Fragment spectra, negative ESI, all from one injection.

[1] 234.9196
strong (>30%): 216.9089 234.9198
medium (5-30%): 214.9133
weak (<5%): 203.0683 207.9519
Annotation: Reads as inorganic or metal-containing ion. A better scan would help confirm this. (p = 0.78). RT = 253 s Energy setting: 30.

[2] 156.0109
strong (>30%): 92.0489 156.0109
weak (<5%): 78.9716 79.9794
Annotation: Ranked ion formulas (unconfirmed): C6H6NO2S-, score 0.56. The first would be C6H7NO2S as [M-H]-. RT = 253 s Energy setting: 30.

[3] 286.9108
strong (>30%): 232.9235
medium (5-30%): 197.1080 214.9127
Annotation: Reads as inorganic or metal-containing ion. (p = 0.65). RT = 253 s Energy setting: 30.

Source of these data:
Species: Homo sapiens
MS platform: Thermo Q Exactive Plus Orbitrap
Sample: material: jejunum lumen supernatant; time: time point 14; method: CSH, negative mode; factor: Time point 14
Dataset: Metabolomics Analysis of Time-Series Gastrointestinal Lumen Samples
